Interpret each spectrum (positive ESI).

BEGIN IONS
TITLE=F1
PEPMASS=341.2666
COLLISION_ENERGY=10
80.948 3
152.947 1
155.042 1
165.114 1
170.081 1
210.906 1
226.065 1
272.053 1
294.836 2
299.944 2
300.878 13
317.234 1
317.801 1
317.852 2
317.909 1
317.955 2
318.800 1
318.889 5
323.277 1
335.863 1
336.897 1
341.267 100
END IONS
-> Tentative composition C18H38NaO4+. Another ion of the same compound would help confirm this.

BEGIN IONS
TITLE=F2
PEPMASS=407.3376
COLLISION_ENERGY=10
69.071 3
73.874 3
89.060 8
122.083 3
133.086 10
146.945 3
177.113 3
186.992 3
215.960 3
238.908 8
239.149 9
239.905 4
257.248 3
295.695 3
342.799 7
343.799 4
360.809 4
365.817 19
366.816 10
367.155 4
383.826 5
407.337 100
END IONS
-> Tentative composition C22H47O6+.

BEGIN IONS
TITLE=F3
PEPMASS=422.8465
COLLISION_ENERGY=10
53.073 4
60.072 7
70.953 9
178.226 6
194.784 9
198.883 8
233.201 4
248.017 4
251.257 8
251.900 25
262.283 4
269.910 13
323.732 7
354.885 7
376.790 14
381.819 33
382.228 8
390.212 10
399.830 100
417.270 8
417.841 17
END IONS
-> Likely inorganic or metal-containing ion.

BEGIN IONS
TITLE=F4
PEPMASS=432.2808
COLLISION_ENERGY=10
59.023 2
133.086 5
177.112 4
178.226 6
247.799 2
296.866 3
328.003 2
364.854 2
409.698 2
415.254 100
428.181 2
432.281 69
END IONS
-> Likely Nonaethylene glycol, OCCOCCOCCOCCOCCOCCOCCOCCOCCO (C18H38O10, [M+NH4]+). Likely class: Organooxygen compounds. A better scan would help confirm this.
Candidates for C18H38O10 [M+NH4]+, with the chance of each: 71% Nonaethylene glycol, OCCOCCOCCOCCOCCOCCOCCOCCOCCO | 29% none of these
Peak formulas, by exact mass: 133.086: C6H13O3+ from *CCOCCOCCO | 415.254: C18H39O10+ | 432.281: C18H42NO10+ precursor

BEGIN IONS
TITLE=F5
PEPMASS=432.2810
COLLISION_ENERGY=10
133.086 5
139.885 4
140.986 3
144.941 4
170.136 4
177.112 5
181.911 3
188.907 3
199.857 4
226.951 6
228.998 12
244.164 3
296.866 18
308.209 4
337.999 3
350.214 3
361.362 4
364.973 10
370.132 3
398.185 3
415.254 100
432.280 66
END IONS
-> Likely Nonaethylene glycol, OCCOCCOCCOCCOCCOCCOCCOCCOCCO (C18H38O10, [M+NH4]+). A better scan would help confirm this.
Candidates for C18H38O10 [M+NH4]+, with the chance of each: 71% Nonaethylene glycol, OCCOCCOCCOCCOCCOCCOCCOCCOCCO | 29% none of these
Peak formulas, by exact mass: 133.086: C6H13O3+ from *CCOCCOCCO | 177.112: C8H17O4+ from *CCOCCOCCOCCO | 415.254: C18H39O10+ | 432.280: C18H42NO10+ precursor

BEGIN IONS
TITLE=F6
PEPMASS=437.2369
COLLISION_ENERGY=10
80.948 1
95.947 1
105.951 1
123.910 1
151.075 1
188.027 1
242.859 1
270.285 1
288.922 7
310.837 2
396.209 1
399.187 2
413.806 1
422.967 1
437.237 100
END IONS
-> The ion is C18H38NaO10+. Another ion of the same compound would help confirm this.

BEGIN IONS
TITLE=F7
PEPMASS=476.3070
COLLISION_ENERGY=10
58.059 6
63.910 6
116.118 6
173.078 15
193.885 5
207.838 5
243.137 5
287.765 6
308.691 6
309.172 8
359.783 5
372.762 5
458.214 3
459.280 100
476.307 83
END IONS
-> Likely decaethylene glycol, OCCOCCOCCOCCOCCOCCOCCOCCOCCOCCO (C20H42O11, [M+NH4]+). A better scan would help confirm this.
Candidates for C20H42O11 [M+NH4]+, with the chance of each: 78% decaethylene glycol, OCCOCCOCCOCCOCCOCCOCCOCCOCCOCCO | 22% none of these
Peak formulas, by exact mass: 459.280: C20H43O11+ | 476.307: C20H46NO11+ precursor

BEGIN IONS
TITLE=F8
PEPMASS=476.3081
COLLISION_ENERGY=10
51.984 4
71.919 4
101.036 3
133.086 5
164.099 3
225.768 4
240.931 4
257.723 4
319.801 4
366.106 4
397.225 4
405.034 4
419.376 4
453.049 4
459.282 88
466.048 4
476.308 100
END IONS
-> Tentative composition C21H42N5O7+.
Peak formulas, by exact mass: 133.086: C6H13O3+ | 459.282: C21H39N4O7+ | 476.308: C21H42N5O7+ precursor

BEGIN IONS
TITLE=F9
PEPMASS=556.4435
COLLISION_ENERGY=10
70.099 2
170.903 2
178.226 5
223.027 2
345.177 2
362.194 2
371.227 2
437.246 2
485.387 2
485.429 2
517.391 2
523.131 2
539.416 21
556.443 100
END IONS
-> The ion is C28H62NO9+. A better scan would help confirm this.

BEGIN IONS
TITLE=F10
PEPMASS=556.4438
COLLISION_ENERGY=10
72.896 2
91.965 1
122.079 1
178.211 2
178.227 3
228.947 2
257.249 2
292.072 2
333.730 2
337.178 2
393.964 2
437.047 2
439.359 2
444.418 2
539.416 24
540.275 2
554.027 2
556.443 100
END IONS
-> [M+NH4]+ of C28H58O9; a weak lead is Octaethylene glycol monododecyl ether, CCCCCCCCCCCCOCCOCCOCCOCCOCCOCCOCCOCCO or something close to it. Likely class: Organooxygen compounds. A better scan would help confirm this.
Candidates for C28H58O9 [M+NH4]+, with the chance of each: 70% Octaethylene glycol monododecyl ether, CCCCCCCCCCCCOCCOCCOCCOCCOCCOCCOCCOCCO | 30% none of these
Peak formulas, by exact mass: 257.249: C16H33O2+ | 539.416: C28H59O9+ | 556.443: C28H62NO9+ precursor

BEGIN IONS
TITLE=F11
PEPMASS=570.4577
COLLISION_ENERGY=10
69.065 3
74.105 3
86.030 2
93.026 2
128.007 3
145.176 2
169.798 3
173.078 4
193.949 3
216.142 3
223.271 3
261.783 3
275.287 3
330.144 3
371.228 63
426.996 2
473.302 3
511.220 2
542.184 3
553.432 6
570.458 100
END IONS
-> Tentative composition C29H64NO9+. A better scan would help confirm this.
Peak formulas, by exact mass: 371.228: C16H35O9+ | 553.432: C29H61O9+ | 570.458: C29H64NO9+ precursor

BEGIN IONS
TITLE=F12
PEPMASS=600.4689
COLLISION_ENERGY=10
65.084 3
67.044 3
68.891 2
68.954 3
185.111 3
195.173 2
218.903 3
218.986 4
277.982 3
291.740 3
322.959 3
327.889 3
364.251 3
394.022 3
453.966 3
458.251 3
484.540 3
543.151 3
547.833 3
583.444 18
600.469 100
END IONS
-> The ion is C30H66NO10+. A better scan would help confirm this.

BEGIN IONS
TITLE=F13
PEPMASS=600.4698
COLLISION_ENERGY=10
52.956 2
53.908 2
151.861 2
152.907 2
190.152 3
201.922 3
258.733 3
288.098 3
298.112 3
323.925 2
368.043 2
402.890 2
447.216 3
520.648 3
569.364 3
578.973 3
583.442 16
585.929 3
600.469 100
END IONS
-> The ion is C30H66NO10+. A better scan would help confirm this.

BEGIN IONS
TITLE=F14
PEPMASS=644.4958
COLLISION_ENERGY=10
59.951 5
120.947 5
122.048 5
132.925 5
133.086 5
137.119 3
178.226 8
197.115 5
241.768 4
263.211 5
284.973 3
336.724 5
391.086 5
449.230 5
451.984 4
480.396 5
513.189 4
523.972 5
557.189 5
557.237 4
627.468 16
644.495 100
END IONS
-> The ion is C32H70NO11+. A better scan would help confirm this.

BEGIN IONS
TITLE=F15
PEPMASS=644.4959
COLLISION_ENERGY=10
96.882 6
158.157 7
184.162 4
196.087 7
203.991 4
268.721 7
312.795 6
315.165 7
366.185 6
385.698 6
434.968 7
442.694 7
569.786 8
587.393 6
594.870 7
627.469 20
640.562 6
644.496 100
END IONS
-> The ion is C32H70NO11+. A better scan would help confirm this.

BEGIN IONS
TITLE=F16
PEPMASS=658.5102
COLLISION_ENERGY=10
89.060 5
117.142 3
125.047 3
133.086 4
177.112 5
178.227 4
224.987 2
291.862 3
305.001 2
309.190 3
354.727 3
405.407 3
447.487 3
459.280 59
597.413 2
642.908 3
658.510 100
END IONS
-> Tentative composition C33H72NO11+.
Candidates for C33H68O11 [M+NH4]+, with the chance of each: 28% CCCCCCCCCCCC(C)OCCOCCOCCOCCOCCOCCOCCOCCOCCOCCO | 10% C13-Alcohol-10-ethoxylate, CCCCCCCCCCCCCOCCOCCOCCOCCOCCOCCOCCOCCOCCOCCO | 62% none of these
Peak formulas, by exact mass: 89.060: C4H9O2+ | 133.086: C6H13O3+ | 177.112: C8H17O4+ | 459.280: C20H43O11+ | 658.510: C33H72NO11+ precursor

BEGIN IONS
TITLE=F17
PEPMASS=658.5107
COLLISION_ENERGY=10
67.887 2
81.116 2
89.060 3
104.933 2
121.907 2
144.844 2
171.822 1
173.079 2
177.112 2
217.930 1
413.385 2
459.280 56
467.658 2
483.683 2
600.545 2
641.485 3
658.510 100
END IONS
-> Likely formula C33H68O11 ([M+NH4]+, ion C33H72NO11+). Likely class: Organooxygen compounds. A better scan would help confirm this.
Candidates for C33H68O11 [M+NH4]+, with the chance of each: 36% C13-Alcohol-10-ethoxylate, CCCCCCCCCCCCCOCCOCCOCCOCCOCCOCCOCCOCCOCCOCCO | 6% CC(C)CCCCCCCCCCOCCOCCOCCOCCOCCOCCOCCOCCOCCOCCO | 58% none of these
Peak formulas, by exact mass: 89.060: C4H9O2+ | 459.280: C20H43O11+ | 641.485: C33H69O11+ | 658.510: C33H72NO11+ precursor

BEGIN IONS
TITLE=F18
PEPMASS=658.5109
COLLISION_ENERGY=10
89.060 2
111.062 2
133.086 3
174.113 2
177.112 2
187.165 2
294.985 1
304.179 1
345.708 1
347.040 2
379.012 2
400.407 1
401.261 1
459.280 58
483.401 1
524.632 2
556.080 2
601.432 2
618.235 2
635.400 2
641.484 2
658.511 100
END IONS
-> Tentative composition C33H72NO11+.
Candidates for C33H68O11 [M+NH4]+, with the chance of each: 28% CCCCCCCCCCCC(C)OCCOCCOCCOCCOCCOCCOCCOCCOCCOCCO | 10% C13-Alcohol-10-ethoxylate, CCCCCCCCCCCCCOCCOCCOCCOCCOCCOCCOCCOCCOCCOCCO | 62% none of these
Peak formulas, by exact mass: 133.086: C6H13O3+ | 177.112: C8H17O4+ | 459.280: C20H43O11+ | 658.511: C33H72NO11+ precursor

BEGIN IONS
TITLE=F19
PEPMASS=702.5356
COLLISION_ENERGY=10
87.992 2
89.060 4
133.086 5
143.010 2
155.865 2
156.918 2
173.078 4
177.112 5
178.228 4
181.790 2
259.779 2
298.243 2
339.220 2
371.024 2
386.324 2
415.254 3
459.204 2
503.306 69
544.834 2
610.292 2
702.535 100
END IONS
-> Tentative composition C35H76NO12+. A better scan would help confirm this.
Peak formulas, by exact mass: 89.060: C4H9O2+ | 133.086: C6H13O3+ | 177.112: C8H17O4+ | 503.306: C22H47O12+ | 702.535: C35H76NO12+ precursor

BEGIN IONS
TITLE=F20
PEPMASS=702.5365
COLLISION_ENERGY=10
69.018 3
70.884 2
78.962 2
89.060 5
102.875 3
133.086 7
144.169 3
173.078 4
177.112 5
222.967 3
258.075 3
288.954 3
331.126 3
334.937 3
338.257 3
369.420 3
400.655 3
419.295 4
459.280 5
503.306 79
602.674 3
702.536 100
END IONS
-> Tentative composition C35H76NO12+. A better scan would help confirm this.
Peak formulas, by exact mass: 89.060: C4H9O2+ | 133.086: C6H13O3+ | 177.112: C8H17O4+ | 459.280: C20H43O11+ | 503.306: C22H47O12+ | 702.536: C35H76NO12+ precursor

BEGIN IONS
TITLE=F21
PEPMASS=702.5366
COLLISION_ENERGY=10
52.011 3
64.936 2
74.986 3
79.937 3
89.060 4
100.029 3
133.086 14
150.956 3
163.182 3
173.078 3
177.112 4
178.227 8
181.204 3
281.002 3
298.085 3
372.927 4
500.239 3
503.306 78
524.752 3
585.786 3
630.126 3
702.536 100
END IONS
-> Tentative composition C35H76NO12+. A better scan would help confirm this.
Peak formulas, by exact mass: 89.060: C4H9O2+ | 133.086: C6H13O3+ | 177.112: C8H17O4+ | 503.306: C22H47O12+ | 702.536: C35H76NO12+ precursor

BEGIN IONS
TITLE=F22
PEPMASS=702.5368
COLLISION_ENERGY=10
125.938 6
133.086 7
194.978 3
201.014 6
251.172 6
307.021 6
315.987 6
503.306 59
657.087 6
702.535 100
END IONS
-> Tentative composition C35H76NO12+. A better scan would help confirm this.
Peak formulas, by exact mass: 133.086: C6H13O3+ | 194.978: C4H3O9+ | 503.306: C22H47O12+ | 702.535: C35H76NO12+ precursor

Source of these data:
Species named by the depositors: Homo sapiens
Study: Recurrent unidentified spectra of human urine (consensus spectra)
